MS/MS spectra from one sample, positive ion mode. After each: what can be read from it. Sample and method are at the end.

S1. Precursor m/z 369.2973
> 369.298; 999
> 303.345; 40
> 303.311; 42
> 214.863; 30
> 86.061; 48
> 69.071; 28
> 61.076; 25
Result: The ion is C20H42NaO4+. Another ion of the same compound would help confirm this. RT 6.2 min.

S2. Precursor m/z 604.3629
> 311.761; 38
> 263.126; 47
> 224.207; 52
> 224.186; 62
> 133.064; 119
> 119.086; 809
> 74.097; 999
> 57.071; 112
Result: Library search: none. No confident formula. By mass alone: 119.086 C9H11+, 74.097 C4H12N+, 57.071 C4H9+. RT 6.2 min.

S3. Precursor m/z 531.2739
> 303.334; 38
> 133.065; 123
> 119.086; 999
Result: Ion formula probably C33H39O6+. A better scan would help confirm this. RT 6.2 min.
Peak formulas, by exact mass: 133.065 = C9H9O+ | 119.086 = C9H11+

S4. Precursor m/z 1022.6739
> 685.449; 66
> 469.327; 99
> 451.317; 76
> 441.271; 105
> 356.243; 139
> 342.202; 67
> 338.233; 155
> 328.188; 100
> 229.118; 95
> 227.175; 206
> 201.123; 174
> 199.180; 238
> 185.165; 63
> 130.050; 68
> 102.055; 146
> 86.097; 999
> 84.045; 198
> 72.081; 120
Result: C52H92N7O13+; most likely C52H91N7O13 as [M+H]+. No structure assigned. RT 6.2 min.
Peak formulas, by exact mass: 469.327 = C25H45N2O6+ | 451.317 = C25H43N2O5+ | 356.243 = C19H34NO5+ | 338.233 = C19H32NO4+ | 328.188 = C15H26N3O5+ | 229.118 = C10H17N2O4+ | 227.175 = C12H23N2O2+ | 201.123 = C9H17N2O3+ | 199.180 = C11H23N2O+ | 185.165 = C10H21N2O+ | 130.050 = C5H8NO3+ | 102.055 = C4H8NO2+ | 86.097 = C5H12N+ | 84.045 = C4H6NO+ | 72.081 = C4H10N+
Ranked candidates for C52H91N7O13 [M+H]+: 0.30 Surfactin B, CC(C)CCCCCCCCC1CC(=O)NC(CCC(=O)O)C(=O)NC(CC(C)C)C(=O)NC(CC(C)C)C(=O)NC(C(C)C)C(=O)NC(CC(=O)O)C(=O)NC(CC(C)C)C(=O)NC(CC(C)C)C(=O)O1 | 0.17 CCC(C)CCCCCCCC1CC(=O)NC(CCC(=O)O)C(=O)NC(CC(C)C)C(=O)NC(CC(C)C)C(=O)NC(C(C)C)C(=O)NC(CC(=O)O)C(=O)NC(CC(C)C)C(=O)NC(CC(C)C)C(=O)O1 | 0.16 CCC(C)C1NC(=O)C(CC(C)C)NC(=O)C(CC(=O)O)NC(=O)C(C(C)C)NC(=O)C(CC(C)C)NC(=O)C(CC(C)C)NC(=O)C(CCC(=O)O)NC(=O)CC(CCCCCCCCC(C)C)OC1=O | 0.09 Surfactin, CCCCCCCCCCCC1CC(=O)NC(CCC(=O)O)C(=O)NC(CC(C)C)C(=O)NC(CC(C)C)C(=O)NC(C(C)C)C(=O)NC(CC(=O)O)C(=O)NC(CC(C)C)C(=O)NC(CC(C)C)C(=O)O1 | 0.28 not listed

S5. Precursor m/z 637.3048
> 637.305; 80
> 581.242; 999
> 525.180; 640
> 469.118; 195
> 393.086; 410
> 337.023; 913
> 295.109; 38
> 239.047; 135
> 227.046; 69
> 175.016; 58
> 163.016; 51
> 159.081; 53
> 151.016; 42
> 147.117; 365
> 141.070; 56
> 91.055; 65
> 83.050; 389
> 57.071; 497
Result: Ion formula probably C33H51O8P2+. RT 6.2 min.
Peak formulas, by exact mass: 637.305 = C33H51O8P2+ (precursor) | 581.242 = C29H43O8P2+ loss of C4H8 | 525.180 = C25H35O8P2+ loss of C8H16 | 469.118 = C21H27O8P2+ loss of C12H24 | 393.086 = C15H23O8P2+ | 337.023 = C11H15O8P2+ | 239.047 = C11H12O4P+ | 227.046 = C10H12O4P+ | 175.016 = C6H8O4P+ | 163.016 = C5H8O4P+ | 159.081 = C11H11O+ | 151.016 = C4H8O4P+ | 147.117 = C11H15+ | 141.070 = C11H9+ | 91.055 = C7H7+ | 83.050 = C5H7O+ | 57.071 = C4H9+
Ranked candidates for C33H50O8P2 [M+H]+: 0.49 CC(C)(C)c1ccc(OP2(=O)OCC3(CO2)COP(=O)(Oc2ccc(C(C)(C)C)cc2C(C)(C)C)OC3)c(C(C)(C)C)c1 | 0.51 not listed

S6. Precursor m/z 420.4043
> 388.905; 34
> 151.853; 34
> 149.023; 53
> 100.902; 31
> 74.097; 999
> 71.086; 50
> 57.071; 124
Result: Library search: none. No confident formula. By mass alone: 74.097 C4H12N+, 71.086 C5H11+. RT 6.2 min.

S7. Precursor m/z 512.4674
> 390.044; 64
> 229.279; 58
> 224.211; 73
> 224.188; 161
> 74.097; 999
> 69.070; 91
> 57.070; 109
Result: Ion formula probably C31H62NO4+. RT 6.2 min.
Peak formulas, by exact mass: 74.097 = C4H12N+ | 69.070 = C5H9+ | 57.070 = C4H9+

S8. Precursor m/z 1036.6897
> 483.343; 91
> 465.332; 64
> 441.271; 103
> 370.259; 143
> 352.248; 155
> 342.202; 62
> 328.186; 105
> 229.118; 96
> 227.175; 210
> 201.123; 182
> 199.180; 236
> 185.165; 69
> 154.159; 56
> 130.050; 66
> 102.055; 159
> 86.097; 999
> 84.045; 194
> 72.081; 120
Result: C53H94N7O13+; most likely C53H93N7O13 as [M+H]+. No structure assigned. RT 6.2 min.
Peak formulas, by exact mass: 483.343 = C26H47N2O6+ | 352.248 = C20H34NO4+ | 328.186 = C15H26N3O5+ | 229.118 = C10H17N2O4+ | 227.175 = C12H23N2O2+ | 201.123 = C9H17N2O3+ | 199.180 = C11H23N2O+ | 185.165 = C10H21N2O+ | 154.159 = C10H20N+ | 130.050 = C5H8NO3+ | 102.055 = C4H8NO2+ | 86.097 = C5H12N+ | 84.045 = C4H6NO+ | 72.081 = C4H10N+
Ranked candidates for C53H93N7O13 [M+H]+: 0.30 Surfactin C, CC(C)CCCCCCCCCC1CC(O)=NC(CCC(=O)O)C(O)=NC(CC(C)C)C(O)=NC(CC(C)C)C(O)=NC(C(C)C)C(O)=NC(CC(=O)O)C(O)=NC(CC(C)C)C(O)=NC(CC(C)C)C(=O)O1 | 0.15 CCCCCCCCCCCCC1CC(=O)NC(CCC(=O)O)C(=O)NC(CC(C)C)C(=O)NC(CC(C)C)C(=O)NC(C(C)C)C(=O)NC(CC(=O)O)C(=O)NC(CC(C)C)C(=O)NC(CC(C)C)C(=O)O1 | 0.07 CC(C)CCCCCCCCCCC1OC(=O)C(CC(C)C)NC(=O)C(CC(C)C)NC(=O)C(CC(=O)O)NC(=O)C(C(C)C)NC(=O)C(CC(C)C)NC(=O)C(CC(C)C)NC(=O)C(CCC(=O)O)NC1=O | 0.06 CCC(C)CCCCCCCCC1CC(O)=NC(CCC(=O)O)C(O)=NC(CC(C)C)C(O)=NC(CC(C)C)C(O)=NC(C(C)C)C(O)=NC(CC(=O)O)C(O)=NC(CC(C)C)C(O)=NC(CC(C)C)C(=O)O1 | 0.05 CCC(C)CCCCCCCCC1CC(=O)NC(CCC(=O)O)C(=O)NC(CC(C)C)C(=O)NC(CC(C)C)C(=O)NC(C(C)C)C(=O)NC(CC(=O)O)C(=O)NC(CC(C)C)C(=O)NC(C(C)CC)C(=O)O1 | 0.37 not listed

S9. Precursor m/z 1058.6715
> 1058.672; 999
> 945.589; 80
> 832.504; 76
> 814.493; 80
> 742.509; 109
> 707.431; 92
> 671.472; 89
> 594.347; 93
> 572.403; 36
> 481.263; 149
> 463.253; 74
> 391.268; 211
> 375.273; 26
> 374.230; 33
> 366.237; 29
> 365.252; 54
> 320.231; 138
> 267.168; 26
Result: C53H93N7NaO13+; most likely C53H93N7O13 as [M+Na]+. No structure assigned. RT 6.2 min.
Peak formulas, by exact mass: 1058.672 = C53H93N7NaO13+ (precursor) | 945.589 = C47H82N6NaO12+ loss of C6H11NO
Ranked candidates for C53H93N7O13 [M+Na]+: 0.30 Surfactin C, CC(C)CCCCCCCCCC1CC(O)=NC(CCC(=O)O)C(O)=NC(CC(C)C)C(O)=NC(CC(C)C)C(O)=NC(C(C)C)C(O)=NC(CC(=O)O)C(O)=NC(CC(C)C)C(O)=NC(CC(C)C)C(=O)O1 | 0.10 CC(C)CCCCCCCCCCC1OC(=O)C(CC(C)C)NC(=O)C(CC(C)C)NC(=O)C(CC(=O)O)NC(=O)C(C(C)C)NC(=O)C(CC(C)C)NC(=O)C(CC(C)C)NC(=O)C(CCC(=O)O)NC1=O | 0.10 CCCCCCCCCCCCC1CC(=O)NC(CCC(=O)O)C(=O)NC(CC(C)C)C(=O)NC(CC(C)C)C(=O)NC(C(C)C)C(=O)NC(CC(=O)O)C(=O)NC(CC(C)C)C(=O)NC(CC(C)C)C(=O)O1 | 0.06 CCC(C)CCCCCCCCC1CC(O)=NC(CCC(=O)O)C(O)=NC(CC(C)C)C(O)=NC(CC(C)C)C(O)=NC(C(C)C)C(O)=NC(CC(=O)O)C(O)=NC(CC(C)C)C(O)=NC(CC(C)C)C(=O)O1 | 0.06 CCC(C)CCCCCCCCC1CC(=O)NC(CCC(=O)O)C(=O)NC(CC(C)C)C(=O)NC(CC(C)C)C(=O)NC(C(C)C)C(=O)NC(CC(=O)O)C(=O)NC(CC(C)C)C(=O)NC(C(C)CC)C(=O)O1 | 0.38 not listed

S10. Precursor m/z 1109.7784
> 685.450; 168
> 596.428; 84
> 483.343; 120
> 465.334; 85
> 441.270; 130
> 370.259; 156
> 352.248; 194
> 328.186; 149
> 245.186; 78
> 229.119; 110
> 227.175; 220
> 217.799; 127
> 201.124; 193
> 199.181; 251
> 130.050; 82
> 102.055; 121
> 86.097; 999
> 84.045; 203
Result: C57H105N8O13+; most likely C57H101N7O13 as [M+NH4]+. No structure assigned. RT 6.3 min.
Peak formulas, by exact mass: 483.343 = C26H47N2O6+ | 370.259 = C20H36NO5+ | 245.186 = C12H25N2O3+ | 229.119 = C10H17N2O4+ | 227.175 = C12H23N2O2+ | 201.124 = C9H17N2O3+ | 199.181 = C11H23N2O+ | 130.050 = C5H8NO3+ | 102.055 = C4H8NO2+ | 86.097 = C5H12N+ | 84.045 = C4H6NO+

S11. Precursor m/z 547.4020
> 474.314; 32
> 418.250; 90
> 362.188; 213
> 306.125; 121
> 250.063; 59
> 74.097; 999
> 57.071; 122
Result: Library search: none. Formula candidates: C32H56N2O3P+ (88% of fragment height). By mass alone: 74.097 C4H12N+. RT 6.3 min.

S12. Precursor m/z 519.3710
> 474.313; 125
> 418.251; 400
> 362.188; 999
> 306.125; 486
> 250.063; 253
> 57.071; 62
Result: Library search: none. Formula candidates: C30H52N2O3P+ (93% of fragment height). Mass differences fit C2H7N to 474.313. RT 6.3 min.

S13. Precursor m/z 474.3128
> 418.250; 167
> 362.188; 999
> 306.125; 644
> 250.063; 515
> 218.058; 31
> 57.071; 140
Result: Ion formula probably C28H45NO3P+. RT 6.3 min.
Peak formulas, by exact mass: 418.250 = C24H37NO3P+ loss of C4H8 | 362.188 = C20H29NO3P+ loss of C8H16 | 306.125 = C16H21NO3P+ loss of C12H24 | 250.063 = C12H13NO3P+ | 57.071 = C4H9+
Ranked candidates for C28H44NO3P [M+H]+: 0.18 CC(C)(C)c1ccc(OP(N)(=O)Oc2ccc(C(C)(C)C)cc2C(C)(C)C)c(C(C)(C)C)c1 (in silico) | 0.82 not listed

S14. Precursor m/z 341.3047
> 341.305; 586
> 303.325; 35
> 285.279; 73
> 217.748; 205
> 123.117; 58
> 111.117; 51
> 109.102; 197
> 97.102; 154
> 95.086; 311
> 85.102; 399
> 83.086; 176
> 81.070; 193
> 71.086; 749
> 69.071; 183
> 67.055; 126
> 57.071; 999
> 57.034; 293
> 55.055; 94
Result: Probably MG 18:0, C21H42O4, as [M+H-H2O]+. RT 6.3 min.
Peak formulas, by exact mass: 341.305 = C21H41O3+ (precursor) | 285.279 = C18H37O2+ loss of C3H4O | 123.117 = C9H15+ | 111.117 = C8H15+ | 109.102 = C8H13+ | 97.102 = C7H13+ | 95.086 = C7H11+ | 85.102 = C6H13+ | 83.086 = C6H11+ | 81.070 = C6H9+ | 71.086 = C5H11+ | 69.071 = C5H9+ | 67.055 = C5H7+ | 57.071 = C4H9+ | 57.034 = C3H5O+ | 55.055 = C4H7+

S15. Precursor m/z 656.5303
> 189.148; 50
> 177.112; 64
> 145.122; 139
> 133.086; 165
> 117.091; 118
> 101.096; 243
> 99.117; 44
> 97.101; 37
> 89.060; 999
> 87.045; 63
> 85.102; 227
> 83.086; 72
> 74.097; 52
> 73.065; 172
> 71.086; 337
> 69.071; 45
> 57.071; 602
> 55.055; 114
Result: Likely CCCCCCCCCCCCCCCCOCCOCCOCCOCCOCCOCCOCCOCCOCCO or a close isomer (C34H70O10, [M+NH4]+). RT 6.3 min.
Peak formulas, by exact mass: 189.148 = C10H21O3+ | 145.122 = C8H17O2+ | 117.091 = C6H13O2+ | 101.096 = C6H13O+ | 99.117 = C7H15+ | 87.045 = C4H7O2+ | 85.102 = C6H13+ | 83.086 = C6H11+ | 73.065 = C4H9O+ | 71.086 = C5H11+ | 69.071 = C5H9+ | 57.071 = C4H9+ | 55.055 = C4H7+
Ranked candidates for C34H70O10 [M+NH4]+: 0.70 CCCCCCCCCCCCCCCCOCCOCCOCCOCCOCCOCCOCCOCCOCCO | 0.30 not listed

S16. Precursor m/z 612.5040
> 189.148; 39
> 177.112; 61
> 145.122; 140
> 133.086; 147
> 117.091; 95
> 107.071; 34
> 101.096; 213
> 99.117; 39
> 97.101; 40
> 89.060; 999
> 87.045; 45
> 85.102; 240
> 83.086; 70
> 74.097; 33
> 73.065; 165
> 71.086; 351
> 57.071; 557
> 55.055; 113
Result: Tentatively CCCCCCCCCCCCOCCOCCOCCOCCOCCOCCOCCOCCOCCCC or a related isomer (C32H66O9, [M+NH4]+). Class: Organooxygen compounds. RT 6.3 min.
Peak formulas, by exact mass: 145.122 = C8H17O2+ | 117.091 = C6H13O2+ | 101.096 = C6H13O+ | 87.045 = C4H7O2+ | 85.102 = C6H13+ | 83.086 = C6H11+ | 73.065 = C4H9O+ | 71.086 = C5H11+ | 57.071 = C4H9+ | 55.055 = C4H7+
Ranked candidates for C32H66O9 [M+NH4]+: 0.66 CCCCCCCCCCCCOCCOCCOCCOCCOCCOCCOCCOCCOCCCC | 0.04 CCCCCCCCCCCCCCCCOCCOCCOCCOCCOCCOCCOCCOCCO | 0.30 not listed

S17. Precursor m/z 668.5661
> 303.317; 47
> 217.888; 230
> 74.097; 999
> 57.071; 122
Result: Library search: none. No confident formula. By mass alone: 74.097 C4H12N+, 57.071 C4H9+. RT 6.3 min.

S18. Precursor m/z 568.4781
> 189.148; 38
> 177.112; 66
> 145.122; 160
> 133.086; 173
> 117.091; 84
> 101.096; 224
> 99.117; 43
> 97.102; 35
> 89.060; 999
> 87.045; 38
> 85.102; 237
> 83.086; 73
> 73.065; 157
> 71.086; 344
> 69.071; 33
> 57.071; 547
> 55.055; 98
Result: Tentatively CCCCCCCCCCCCOCCOCCOCCOCCOCCOCCOCCOCCCC or a related isomer (C30H62O8, [M+NH4]+). RT 6.4 min.
Peak formulas, by exact mass: 145.122 = C8H17O2+ | 117.091 = C6H13O2+ | 101.096 = C6H13O+ | 99.117 = C7H15+ | 85.102 = C6H13+ | 83.086 = C6H11+ | 73.065 = C4H9O+ | 71.086 = C5H11+ | 57.071 = C4H9+ | 55.055 = C4H7+
Ranked candidates for C30H62O8 [M+NH4]+: 0.61 CCCCCCCCCCCCOCCOCCOCCOCCOCCOCCOCCOCCCC | 0.39 not listed

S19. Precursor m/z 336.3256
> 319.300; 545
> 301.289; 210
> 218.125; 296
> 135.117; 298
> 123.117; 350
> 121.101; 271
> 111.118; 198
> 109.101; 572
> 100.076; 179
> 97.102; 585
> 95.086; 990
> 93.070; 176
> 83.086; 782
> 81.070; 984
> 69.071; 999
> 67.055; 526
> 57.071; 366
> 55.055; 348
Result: A weak lead: FA 22:2 amide, C22H41NO, [M+H]+. RT 6.4 min.
Peak formulas, by exact mass: 319.300 = C22H39O+ loss of NH3 | 135.117 = C10H15+ | 123.117 = C9H15+ | 121.101 = C9H13+ | 111.118 = C8H15+ | 109.101 = C8H13+ | 100.076 = C5H10NO+ | 97.102 = C7H13+ | 95.086 = C7H11+ | 93.070 = C7H9+ | 83.086 = C6H11+ | 81.070 = C6H9+ | 69.071 = C5H9+ | 67.055 = C5H7+ | 57.071 = C4H9+ | 55.055 = C4H7+

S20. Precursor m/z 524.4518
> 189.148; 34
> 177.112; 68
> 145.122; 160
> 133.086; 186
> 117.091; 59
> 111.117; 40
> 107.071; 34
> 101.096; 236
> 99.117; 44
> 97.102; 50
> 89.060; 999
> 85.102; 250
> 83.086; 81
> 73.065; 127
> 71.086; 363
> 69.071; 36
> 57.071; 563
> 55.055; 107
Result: Tentatively CCCCCCCCCCCCCCCCOCCOCCOCCOCCOCCOCCO or a related isomer (C28H58O7, [M+NH4]+). Class: Organooxygen compounds. RT 6.4 min.
Peak formulas, by exact mass: 145.122 = C8H17O2+ | 117.091 = C6H13O2+ | 111.117 = C8H15+ | 101.096 = C6H13O+ | 99.117 = C7H15+ | 97.102 = C7H13+ | 85.102 = C6H13+ | 83.086 = C6H11+ | 73.065 = C4H9O+ | 71.086 = C5H11+ | 57.071 = C4H9+ | 55.055 = C4H7+
Ranked candidates for C28H58O7 [M+NH4]+: 0.65 CCCCCCCCCCCCCCCCOCCOCCOCCOCCOCCOCCO | 0.35 not listed

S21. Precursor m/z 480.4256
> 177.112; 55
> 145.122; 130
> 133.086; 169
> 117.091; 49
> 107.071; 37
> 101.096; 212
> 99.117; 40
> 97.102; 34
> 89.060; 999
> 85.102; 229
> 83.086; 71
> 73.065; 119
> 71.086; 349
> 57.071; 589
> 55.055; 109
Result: Tentatively CCCCCCCCCCCCOCCOCCOCCOCCOCCOCCCC or a related isomer (C26H54O6, [M+NH4]+). Class: Organooxygen compounds. RT 6.4 min.
Peak formulas, by exact mass: 145.122 = C8H17O2+ | 117.091 = C6H13O2+ | 101.096 = C6H13O+ | 85.102 = C6H13+ | 83.086 = C6H11+ | 73.065 = C4H9O+ | 71.086 = C5H11+ | 57.071 = C4H9+ | 55.055 = C4H7+
Ranked candidates for C26H54O6 [M+NH4]+: 0.69 CCCCCCCCCCCCOCCOCCOCCOCCOCCOCCCC | 0.31 not listed

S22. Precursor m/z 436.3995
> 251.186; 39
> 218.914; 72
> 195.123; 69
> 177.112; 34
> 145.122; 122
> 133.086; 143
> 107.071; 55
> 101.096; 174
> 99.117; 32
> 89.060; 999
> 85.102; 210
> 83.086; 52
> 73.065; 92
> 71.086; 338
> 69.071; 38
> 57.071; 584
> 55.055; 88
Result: Tentatively 1-[2-[2-[2-(2-butoxyethoxy)ethoxy]ethoxy]ethoxy]dodecane, CCCCCCCCCCCCOCCOCCOCCOCCOCCCC or a related isomer (C24H50O5, [M+NH4]+). RT 6.4 min.
Peak formulas, by exact mass: 195.123 = C8H19O5+ | 145.122 = C8H17O2+ | 107.071 = C4H11O3+ | 101.096 = C6H13O+ | 85.102 = C6H13+ | 83.086 = C6H11+ | 73.065 = C4H9O+ | 71.086 = C5H11+ | 57.071 = C4H9+ | 55.055 = C4H7+
Ranked candidates for C24H50O5 [M+NH4]+: 0.66 1-[2-[2-[2-(2-butoxyethoxy)ethoxy]ethoxy]ethoxy]dodecane, CCCCCCCCCCCCOCCOCCOCCOCCOCCCC | 0.34 not listed

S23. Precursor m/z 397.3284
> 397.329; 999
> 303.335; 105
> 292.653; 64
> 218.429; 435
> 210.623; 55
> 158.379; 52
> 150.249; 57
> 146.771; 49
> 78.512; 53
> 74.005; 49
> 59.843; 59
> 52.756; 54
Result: The ion is C22H46NaO4+. Another ion of the same compound would help confirm this. RT 6.4 min.

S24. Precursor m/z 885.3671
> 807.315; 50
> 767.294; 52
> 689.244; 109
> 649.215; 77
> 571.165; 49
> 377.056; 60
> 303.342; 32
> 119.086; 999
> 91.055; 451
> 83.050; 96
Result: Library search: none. No confident formula. By mass alone: 119.086 C9H11+, 91.055 C7H7+, 83.050 C5H7O+. Often a marker: 91.055 (benzyl or tropylium); isomers are possible. RT 6.4 min.

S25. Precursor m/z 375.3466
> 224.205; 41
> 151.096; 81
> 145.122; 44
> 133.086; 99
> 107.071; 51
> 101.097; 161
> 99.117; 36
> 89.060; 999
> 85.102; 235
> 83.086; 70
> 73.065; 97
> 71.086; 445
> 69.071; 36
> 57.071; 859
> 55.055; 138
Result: Tentatively 1-[2-[2-(2-butoxyethoxy)ethoxy]ethoxy]dodecane, CCCCCCCCCCCCOCCOCCOCCOCCCC or a related isomer (C22H46O4, [M+H]+). RT 6.5 min.
Peak formulas, by exact mass: 151.096 = C6H15O4+ | 145.122 = C8H17O2+ | 107.071 = C4H11O3+ | 101.097 = C6H13O+ | 85.102 = C6H13+ | 83.086 = C6H11+ | 73.065 = C4H9O+ | 71.086 = C5H11+ | 57.071 = C4H9+ | 55.055 = C4H7+
Ranked candidates for C22H46O4 [M+H]+: 0.63 1-[2-[2-(2-butoxyethoxy)ethoxy]ethoxy]dodecane, CCCCCCCCCCCCOCCOCCOCCOCCCC | 0.09 2-[2-(2-hexadecoxyethoxy)ethoxy]ethanol, CCCCCCCCCCCCCCCCOCCOCCOCCO | 0.28 not listed

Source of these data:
The study covers: Botrytis cinerea, Bacillus subtilis
MS platform: Q Exactive HF
Sample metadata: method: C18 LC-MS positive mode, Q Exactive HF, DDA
Study: Botrytis-Bacillus - Interaction
Repository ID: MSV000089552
